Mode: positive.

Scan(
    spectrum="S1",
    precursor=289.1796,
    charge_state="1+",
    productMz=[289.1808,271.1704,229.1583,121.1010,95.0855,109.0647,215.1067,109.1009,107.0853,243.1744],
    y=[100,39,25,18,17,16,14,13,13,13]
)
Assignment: Composition C18H25O3+; not identified further. Eluted at 608 s.
Ranked candidates: CC(=O)C=CC=C(C)C=CC1=C(C)C(=O)C(O)CC1(C)C as [M+H]+, p=0.04 | Hynapene B, CC1=C(C=CC=CC(=O)O)C2C(C)CC(C)CC2CC1=O as [M+H]+, p=0.04 | CC(C=CC1(O)C(C)=C(C(C)C)C(=O)CC1(C)C)=CC(=O)O as [M+H-H2O]+, p=0.03 | something else, p=0.89
Fragment ions: 95.0855 C7H11+ | 107.0853 C8H11+ | 109.0647 C7H9O+ | 109.1009 C8H13+ | 121.1010 C9H13+ | 215.1067 C14H15O2+ | 229.1583 C16H21O+ | 243.1744 C17H23O+ | 289.1808 C18H25O3+ (precursor)

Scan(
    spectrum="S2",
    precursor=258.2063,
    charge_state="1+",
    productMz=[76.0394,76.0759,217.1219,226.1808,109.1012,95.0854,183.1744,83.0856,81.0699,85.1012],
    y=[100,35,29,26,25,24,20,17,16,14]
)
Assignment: Likely N-Lauroylglycine, CCCCCCCCCCCC(=O)NCC(=O)O or a close isomer (C14H27NO3, [M+H]+). Eluted at 596 s.
Ranked candidates for C14H27NO3 [M+H]+: N-Lauroylglycine, CCCCCCCCCCCC(=O)NCC(=O)O, p=0.76 | something else, p=0.24
Fragment ions: 76.0394 C2H6NO2+ | 76.0759 C3H10NO+ | 81.0699 C6H9+ | 83.0856 C6H11+ | 85.1012 C6H13+ | 95.0854 C7H11+ | 109.1012 C8H13+ | 183.1744 C12H23O+ | 226.1808 C13H24NO2+

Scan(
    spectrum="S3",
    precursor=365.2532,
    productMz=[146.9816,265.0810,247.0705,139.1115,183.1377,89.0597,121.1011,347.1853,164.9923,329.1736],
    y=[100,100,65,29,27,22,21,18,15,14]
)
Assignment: Ion C18H37O7+, likely [M+H]+ of C18H36O7; structure open. Eluted at 490 s.

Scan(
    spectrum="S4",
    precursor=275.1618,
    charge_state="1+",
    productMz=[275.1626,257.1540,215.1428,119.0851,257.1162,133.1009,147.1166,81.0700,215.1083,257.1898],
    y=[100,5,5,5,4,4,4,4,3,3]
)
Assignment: Ion C15H24NaO3+, likely [M+Na]+ of C15H24O3; structure open. Another ion of the same compound would help confirm this. Eluted at 535 s.
Fragment ions: 81.0700 C6H9+ | 119.0851 C9H11+ | 133.1009 C10H13+ | 147.1166 C11H15+ | 215.1428 C15H19O+ | 275.1626 C15H24NaO3+ (precursor)

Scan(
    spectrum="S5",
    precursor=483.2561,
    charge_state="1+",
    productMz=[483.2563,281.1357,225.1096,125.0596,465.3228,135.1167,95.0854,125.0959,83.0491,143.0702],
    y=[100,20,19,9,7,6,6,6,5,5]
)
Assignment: Best ion formula, uncertain: C23H40NaO9+. Another ion of the same compound would help confirm this. Eluted at 601 s.
Fragment ions: 83.0491 C5H7O+ | 95.0854 C7H11+ | 125.0596 C7H9O2+ | 125.0959 C8H13O+ | 135.1167 C10H15+ | 143.0702 C7H11O3+ | 225.1096 C10H18NaO4+ | 281.1357 C13H22NaO5+ | 483.2563 C23H40NaO9+ (precursor)

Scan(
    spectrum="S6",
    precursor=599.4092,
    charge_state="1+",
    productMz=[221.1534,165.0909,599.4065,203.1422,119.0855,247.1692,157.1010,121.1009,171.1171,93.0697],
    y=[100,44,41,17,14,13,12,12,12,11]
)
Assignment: Best ion formula, uncertain: C40H55O4+. Eluted at 632 s.
Fragment ions: 93.0697 C7H9+ | 119.0855 C9H11+ | 121.1009 C9H13+ | 157.1010 C12H13+ | 165.0909 C10H13O2+ | 171.1171 C13H15+ | 203.1422 C14H19O+ | 221.1534 C14H21O2+ | 247.1692 C16H23O2+ | 599.4065 C40H55O4+ (precursor)

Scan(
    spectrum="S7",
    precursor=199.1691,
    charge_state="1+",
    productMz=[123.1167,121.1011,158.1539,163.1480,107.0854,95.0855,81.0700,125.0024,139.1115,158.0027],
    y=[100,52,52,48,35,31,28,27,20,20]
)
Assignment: Ion C12H23O2+, likely [M+H]+ of C12H22O2; structure open. Eluted at 498 s.
Fragment ions: 81.0700 C6H9+ | 95.0855 C7H11+ | 107.0854 C8H11+ | 121.1011 C9H13+ | 123.1167 C9H15+ | 139.1115 C9H15O+ | 163.1480 C12H19+

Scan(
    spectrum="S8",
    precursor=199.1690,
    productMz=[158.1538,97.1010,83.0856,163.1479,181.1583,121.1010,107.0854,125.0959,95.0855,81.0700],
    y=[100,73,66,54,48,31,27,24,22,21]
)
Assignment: [M+H]+ of C12H22O2; best candidate, uncertain: 5-Dodecanolide, CCCCCCCC1CCCC(=O)O1. Class: Lactones. Eluted at 609 s.
Ranked candidates for C12H22O2 [M+H]+: 5-Dodecanolide, CCCCCCCC1CCCC(=O)O1, p=0.67 | gamma-Dodecalactone, CCCCCCCCC1CCC(=O)O1, p=0.05 | 7-Hexyloxepan-2-one, CCCCCCC1CCCCC(=O)O1, p=0.05 | something else, p=0.23
Fragment ions: 81.0700 C6H9+ | 83.0856 C6H11+ | 95.0855 C7H11+ | 97.1010 C7H13+ | 107.0854 C8H11+ | 121.1010 C9H13+ | 125.0959 C8H13O+ | 163.1479 C12H19+ | 181.1583 C12H21O+

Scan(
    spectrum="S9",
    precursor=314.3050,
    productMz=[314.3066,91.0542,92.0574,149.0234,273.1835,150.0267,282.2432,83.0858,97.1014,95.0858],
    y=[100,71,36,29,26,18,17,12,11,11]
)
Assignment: Composition C19H40NO2+; not identified further. Eluted at 632 s.

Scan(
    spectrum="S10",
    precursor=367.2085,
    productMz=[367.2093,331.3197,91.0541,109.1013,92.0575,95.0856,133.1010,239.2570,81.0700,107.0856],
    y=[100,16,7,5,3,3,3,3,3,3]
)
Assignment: Low-mass fragments fit 133.1010 C10H13+, 109.1013 C8H13+, 107.0856 C8H11+, 95.0856 C7H11+, 91.0541 C7H7+, 81.0700 C6H9+. No confident formula. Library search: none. Eluted at 626 s.

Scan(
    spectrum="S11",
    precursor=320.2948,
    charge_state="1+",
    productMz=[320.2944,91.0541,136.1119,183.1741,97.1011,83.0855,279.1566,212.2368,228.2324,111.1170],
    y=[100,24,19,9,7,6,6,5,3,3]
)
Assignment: Ion C21H38NO+, likely [M]+ of C21H38NO; structure open. Eluted at 541 s.
Fragment ions: 83.0855 C6H11+ | 91.0541 C7H7+ | 97.1011 C7H13+ | 111.1170 C8H15+ | 136.1119 C9H14N+ | 183.1741 C12H23O+ | 212.2368 C14H30N+ | 228.2324 C14H30NO+ | 320.2944 C21H38NO+ (precursor)

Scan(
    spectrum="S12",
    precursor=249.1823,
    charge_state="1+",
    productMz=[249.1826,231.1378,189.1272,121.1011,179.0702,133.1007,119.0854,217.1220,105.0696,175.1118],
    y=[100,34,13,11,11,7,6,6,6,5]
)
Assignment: Composition C14H26NaO2+; not identified further. Another ion of the same compound would help confirm this. Eluted at 586 s.

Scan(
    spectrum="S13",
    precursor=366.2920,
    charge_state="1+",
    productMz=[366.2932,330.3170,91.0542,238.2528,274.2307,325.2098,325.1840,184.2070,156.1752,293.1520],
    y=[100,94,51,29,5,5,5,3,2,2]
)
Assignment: Ion C23H41ClN+, likely [M+H]+ of C23H40ClN; structure open. Eluted at 629 s.

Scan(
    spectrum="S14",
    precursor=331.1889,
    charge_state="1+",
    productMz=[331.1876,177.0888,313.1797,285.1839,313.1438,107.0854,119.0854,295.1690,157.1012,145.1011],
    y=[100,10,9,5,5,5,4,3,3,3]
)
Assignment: Losses from the precursor: CH2O2 to 285.1839. Low-mass fragments fit 157.1012 C12H13+, 145.1011 C11H13+, 119.0854 C9H11+, 107.0854 C8H11+. No confident formula. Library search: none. Eluted at 471 s.

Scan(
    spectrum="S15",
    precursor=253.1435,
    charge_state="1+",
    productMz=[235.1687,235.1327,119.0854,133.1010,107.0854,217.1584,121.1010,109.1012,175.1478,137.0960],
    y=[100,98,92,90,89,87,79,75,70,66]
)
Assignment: Ion C14H21O4+, likely [M+H]+ of C14H20O4; structure open. Eluted at 526 s.
Fragment ions: 107.0854 C8H11+ | 109.1012 C8H13+ | 119.0854 C9H11+ | 121.1010 C9H13+ | 133.1010 C10H13+ | 137.0960 C9H13O+ | 175.1478 C13H19+ | 235.1327 C14H19O3+

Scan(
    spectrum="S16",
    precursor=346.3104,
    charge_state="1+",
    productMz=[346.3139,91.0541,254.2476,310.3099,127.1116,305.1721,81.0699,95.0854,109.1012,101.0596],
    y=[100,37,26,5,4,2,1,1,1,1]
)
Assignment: Candidate ion formulas, none certain: C23H40NO+, score 0.85. If right, neutral C23H39NO, [M+H]+. Under C23H40NO+: peaks explained: 254.2476 C16H32NO+, 127.1116 C8H15O+, 91.0541 C7H7+, 81.0699 C6H9+. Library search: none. Eluted at 576 s.

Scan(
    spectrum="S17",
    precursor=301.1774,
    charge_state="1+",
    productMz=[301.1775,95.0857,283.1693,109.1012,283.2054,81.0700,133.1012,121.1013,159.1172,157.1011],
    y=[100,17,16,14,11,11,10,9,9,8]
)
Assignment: Best ion formula, uncertain: C17H26NaO3+. Another ion of the same compound would help confirm this. Eluted at 622 s.
Fragment ions: 81.0700 C6H9+ | 95.0857 C7H11+ | 109.1012 C8H13+ | 121.1013 C9H13+ | 133.1012 C10H13+ | 157.1011 C12H13+ | 159.1172 C12H15+ | 301.1775 C17H26NaO3+ (precursor)

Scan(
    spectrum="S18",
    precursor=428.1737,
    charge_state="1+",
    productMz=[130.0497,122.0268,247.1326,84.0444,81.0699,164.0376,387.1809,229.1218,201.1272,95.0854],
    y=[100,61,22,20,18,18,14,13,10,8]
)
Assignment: Ion C20H30NO7S+, likely [M+H]+ of C20H29NO7S; structure open. Class: Carboxylic acids and derivatives. Eluted at 460 s.
Fragment ions: 81.0699 C6H9+ | 84.0444 C4H6NO+ | 95.0854 C7H11+ | 122.0268 C3H8NO2S+ | 130.0497 C5H8NO3+ | 164.0376 C5H10NO3S+ | 201.1272 C14H17O+ | 229.1218 C15H17O2+ | 247.1326 C15H19O3+

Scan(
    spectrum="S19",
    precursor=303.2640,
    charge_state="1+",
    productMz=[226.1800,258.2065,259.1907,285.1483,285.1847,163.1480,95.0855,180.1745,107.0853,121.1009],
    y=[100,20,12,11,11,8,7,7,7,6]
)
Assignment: Best ion formula, uncertain: C16H35N2O3+. Eluted at 547 s.
Fragment ions: 95.0855 C7H11+ | 107.0853 C8H11+ | 121.1009 C9H13+ | 163.1480 C12H19+ | 226.1800 C13H24NO2+ | 258.2065 C14H28NO3+

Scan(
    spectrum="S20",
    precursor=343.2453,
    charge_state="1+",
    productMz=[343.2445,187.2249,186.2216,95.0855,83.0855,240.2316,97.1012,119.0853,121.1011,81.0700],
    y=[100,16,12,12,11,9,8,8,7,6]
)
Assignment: Low-mass fragments fit 121.1011 C9H13+, 119.0853 C9H11+, 97.1012 C7H13+, 95.0855 C7H11+, 83.0855 C6H11+, 81.0700 C6H9+. No confident formula. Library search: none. Eluted at 602 s.

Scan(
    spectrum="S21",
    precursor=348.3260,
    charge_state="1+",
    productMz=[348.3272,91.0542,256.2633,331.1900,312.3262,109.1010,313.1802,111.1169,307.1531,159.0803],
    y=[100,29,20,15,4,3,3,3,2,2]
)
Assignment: Ion C23H42NO+, likely [M]+ of C23H42NO; structure open. Class: Benzene and substituted derivatives. Eluted at 537 s.
Ranked candidates for C23H42NO [M]+: CCCCCCCCCCCCC(O)C[N+](C)(C)Cc1ccccc1 (in silico), p=0.11 | something else, p=0.89
Fragment ions: 91.0542 C7H7+ | 109.1010 C8H13+ | 111.1169 C8H15+ | 256.2633 C16H34NO+ | 348.3272 C23H42NO+ (precursor)

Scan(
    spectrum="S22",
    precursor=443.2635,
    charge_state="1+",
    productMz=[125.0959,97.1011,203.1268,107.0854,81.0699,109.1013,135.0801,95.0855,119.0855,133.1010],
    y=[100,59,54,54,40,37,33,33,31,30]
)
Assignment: Ion C23H39O8+, likely [M+H]+ of C23H38O8; structure open. Eluted at 604 s.
Fragment ions: 81.0699 C6H9+ | 95.0855 C7H11+ | 97.1011 C7H13+ | 107.0854 C8H11+ | 109.1013 C8H13+ | 119.0855 C9H11+ | 125.0959 C8H13O+ | 133.1010 C10H13+ | 135.0801 C9H11O+ | 203.1268 C10H19O4+

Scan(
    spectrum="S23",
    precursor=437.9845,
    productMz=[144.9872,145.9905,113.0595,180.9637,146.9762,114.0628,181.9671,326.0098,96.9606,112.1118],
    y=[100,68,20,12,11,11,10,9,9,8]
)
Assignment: Low-mass fragments fit 113.0595 C6H9O2+, 112.1118 C7H14N+. No confident formula. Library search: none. Eluted at 469 s.

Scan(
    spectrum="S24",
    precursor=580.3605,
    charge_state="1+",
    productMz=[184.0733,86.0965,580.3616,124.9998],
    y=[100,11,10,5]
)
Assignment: Ion C28H55NO9P+, likely [M+H]+ of C28H54NO9P; structure open. Class: Glycerophospholipids. Eluted at 628 s.
Fragment ions: 86.0965 C5H12N+ | 124.9998 C2H6O4P+ | 184.0733 C5H15NO4P+ | 580.3616 C28H55NO9P+ (precursor)

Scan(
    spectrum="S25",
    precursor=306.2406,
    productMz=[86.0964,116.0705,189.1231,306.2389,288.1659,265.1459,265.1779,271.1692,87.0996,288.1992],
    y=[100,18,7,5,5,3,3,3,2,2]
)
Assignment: Low-mass fragments fit 116.0705 C5H10NO2+, 86.0964 C5H12N+. No confident formula. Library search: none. Eluted at 508 s.

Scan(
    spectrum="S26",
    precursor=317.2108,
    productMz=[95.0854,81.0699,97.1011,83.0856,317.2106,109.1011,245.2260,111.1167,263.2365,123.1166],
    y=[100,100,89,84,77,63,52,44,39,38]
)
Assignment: Best ion formula, uncertain: C20H29O3+. Eluted at 601 s.
Fragment ions: 81.0699 C6H9+ | 83.0856 C6H11+ | 95.0854 C7H11+ | 97.1011 C7H13+ | 109.1011 C8H13+ | 111.1167 C8H15+ | 123.1166 C9H15+ | 245.2260 C18H29+ | 317.2106 C20H29O3+ (precursor)

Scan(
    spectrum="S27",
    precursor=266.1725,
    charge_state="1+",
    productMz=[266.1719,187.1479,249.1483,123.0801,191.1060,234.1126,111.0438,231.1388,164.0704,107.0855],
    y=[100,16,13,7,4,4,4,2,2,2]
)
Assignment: Composition C13H25NNaO3+; not identified further. Another ion of the same compound would help confirm this. Eluted at 497 s.

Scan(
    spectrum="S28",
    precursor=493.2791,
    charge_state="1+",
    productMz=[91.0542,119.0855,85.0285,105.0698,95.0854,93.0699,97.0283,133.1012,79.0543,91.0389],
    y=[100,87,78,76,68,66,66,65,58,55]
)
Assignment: Candidate ion formulas, none certain: C27H41O8+, score 0.87. Under C27H41O8+: fragments: 133.1012 C10H13+, 119.0855 C9H11+, 105.0698 C8H9+, 97.0283 C5H5O2+, 95.0854 C7H11+, 93.0699 C7H9+, 91.0542 C7H7+, 91.0389 C3H7O3+, 85.0285 C4H5O2+, 79.0543 C6H7+. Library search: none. Eluted at 579 s.

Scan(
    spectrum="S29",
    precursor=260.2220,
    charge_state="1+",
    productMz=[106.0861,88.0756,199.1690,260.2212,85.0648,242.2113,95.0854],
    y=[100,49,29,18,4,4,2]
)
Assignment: Likely N,N-bis(2-hydroxyethyl)decanamide, CCCCCCCCCC(=O)N(CCO)CCO (C14H29NO3, [M+H]+). Class: Fatty Acyls. Eluted at 496 s.
Ranked candidates for C14H29NO3 [M+H]+: N,N-bis(2-hydroxyethyl)decanamide, CCCCCCCCCC(=O)N(CCO)CCO, p=0.77 | something else, p=0.23
Fragment ions: 85.0648 C5H9O+ | 88.0756 C4H10NO+ | 106.0861 C4H12NO2+ (*N(CCO)CCO) | 199.1690 C12H23O2+ | 260.2212 C14H30NO3+ (precursor)

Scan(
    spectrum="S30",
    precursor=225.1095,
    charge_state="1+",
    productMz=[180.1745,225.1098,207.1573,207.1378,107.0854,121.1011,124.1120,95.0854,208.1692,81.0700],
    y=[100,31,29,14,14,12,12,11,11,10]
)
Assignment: Ion C10H18NaO4+, likely [M+Na]+ of C10H18O4; structure open. Much of the strong signal is not assigned to this ion. Eluted at 491 s.

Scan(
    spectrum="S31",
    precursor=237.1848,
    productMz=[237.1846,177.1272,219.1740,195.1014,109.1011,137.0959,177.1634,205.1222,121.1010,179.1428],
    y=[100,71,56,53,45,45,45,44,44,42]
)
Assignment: Ion C15H25O2+, likely [M+H]+ of C15H24O2; structure open. Eluted at 555 s.
Ranked candidates for C15H24O2 [M+H]+: Isoacoron, CC1CCC2(CC1=O)C(C)CC(=O)C2C(C)C, p=0.18 | something else, p=0.82
Fragment ions: 109.1011 C8H13+ | 121.1010 C9H13+ | 137.0959 C9H13O+ | 177.1272 C12H17O+ | 177.1634 C13H21+ | 179.1428 C12H19O+ | 219.1740 C15H23O+ | 237.1846 C15H25O2+ (precursor)

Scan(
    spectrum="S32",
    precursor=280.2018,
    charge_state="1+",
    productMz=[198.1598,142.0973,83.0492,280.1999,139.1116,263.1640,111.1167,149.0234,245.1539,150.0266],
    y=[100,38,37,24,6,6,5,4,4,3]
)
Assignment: Ion C15H26N3O2+, likely [M+H]+ of C15H25N3O2; structure open. Eluted at 485 s.
Fragment ions: 83.0492 C5H7O+ | 111.1167 C8H15+ | 139.1116 C9H15O+ | 142.0973 C6H12N3O+ | 198.1598 C10H20N3O+ | 280.1999 C15H26N3O2+ (precursor)

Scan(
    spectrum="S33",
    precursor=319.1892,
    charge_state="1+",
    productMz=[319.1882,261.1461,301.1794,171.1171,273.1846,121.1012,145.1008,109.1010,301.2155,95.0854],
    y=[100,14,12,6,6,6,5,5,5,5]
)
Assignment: Composition C19H27O4+; not identified further. Eluted at 548 s.
Fragment ions: 95.0854 C7H11+ | 109.1010 C8H13+ | 121.1012 C9H13+ | 145.1008 C11H13+ | 171.1171 C13H15+ | 273.1846 C18H25O2+ | 301.1794 C19H25O3+ | 319.1882 C19H27O4+ (precursor)

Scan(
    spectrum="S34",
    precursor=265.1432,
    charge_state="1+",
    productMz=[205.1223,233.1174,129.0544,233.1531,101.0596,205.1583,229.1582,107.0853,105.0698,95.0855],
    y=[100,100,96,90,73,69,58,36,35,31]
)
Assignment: Losses from the precursor: CH4O to 233.1174, C2H4O2 to 205.1223. Candidate ion formulas, none certain: C15H21O4+, score 0.75. Under C15H21O4+: peaks explained: 233.1174 C14H17O3+, 205.1223 C13H17O2+, 129.0544 C6H9O3+, 107.0853 C8H11+, 105.0698 C8H9+, 101.0596 C5H9O2+, 95.0855 C7H11+. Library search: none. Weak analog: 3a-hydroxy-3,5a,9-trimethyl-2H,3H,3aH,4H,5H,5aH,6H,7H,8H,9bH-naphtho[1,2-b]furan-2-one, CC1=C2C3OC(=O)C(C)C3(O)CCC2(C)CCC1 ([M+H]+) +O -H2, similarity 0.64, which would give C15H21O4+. Eluted at 607 s.

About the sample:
Source given for the study: environmental samples
MS platform: Q Exactive
Preparation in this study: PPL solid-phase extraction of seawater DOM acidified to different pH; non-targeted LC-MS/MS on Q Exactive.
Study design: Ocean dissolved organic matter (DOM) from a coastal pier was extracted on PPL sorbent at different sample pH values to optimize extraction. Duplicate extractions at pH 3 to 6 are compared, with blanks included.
Material: seawater dissolved organic matter
Treatment: sample pH 3 before extraction
Setting: coastal pier, seawater
Extract: PPL solid-phase extraction at pH 3
Title: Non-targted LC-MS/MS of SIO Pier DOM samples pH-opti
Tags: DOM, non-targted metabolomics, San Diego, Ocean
